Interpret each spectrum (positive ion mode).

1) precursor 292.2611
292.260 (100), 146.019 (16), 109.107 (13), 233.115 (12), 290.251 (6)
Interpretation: Best ion formula, uncertain: C17H35NNaO+. Another ion of the same compound would help confirm this. Retention 7.7 min.

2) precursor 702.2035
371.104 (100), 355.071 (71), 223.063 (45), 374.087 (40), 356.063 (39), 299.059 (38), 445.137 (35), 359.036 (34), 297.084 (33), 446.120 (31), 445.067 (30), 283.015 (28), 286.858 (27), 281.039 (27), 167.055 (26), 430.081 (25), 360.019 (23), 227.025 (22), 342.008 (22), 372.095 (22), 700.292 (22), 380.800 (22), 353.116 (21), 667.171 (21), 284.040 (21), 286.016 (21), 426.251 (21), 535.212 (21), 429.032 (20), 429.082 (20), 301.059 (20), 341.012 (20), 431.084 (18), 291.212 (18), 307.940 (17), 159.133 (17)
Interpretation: Likely siloxane background ion. This scan alone may not settle the call. Retention 8.7 min.

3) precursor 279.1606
149.025 (100, C8H5O3+ (loss of C8H18O)), 205.087 (41, C12H13O3+ (loss of C4H10O)), 245.094 (15), 233.133 (13), 150.030 (12), 205.043 (11), 244.123 (10), 91.059 (10), 167.027 (9), 201.042 (8), 262.165 (7), 148.990 (6)
Interpretation: Tentatively Dibutyl phthalate, CCCCOC(=O)c1ccccc1C(=O)OCCCC or a related isomer (C16H22O4, [M+H]+). Class: Benzene and substituted derivatives. This scan alone may not settle the call. Retention 6.3 min.
Chance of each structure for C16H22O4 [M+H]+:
- 31% Dibutyl phthalate, CCCCOC(=O)c1ccccc1C(=O)OCCCC
- 9% Butyl isobutyl phthalate, CCCCOC(=O)c1ccccc1C(=O)OCC(C)C
- 60% none of these

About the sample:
Species: Staphylococcus hominis
Mass spectrometer: maXis
Sample: setting: healthy human skin isolate; material: bacterial culture supernatant extract; medium: Tryptic Soy Broth; extract: methanol
Dataset: Staphylococcus healthy skin isolates
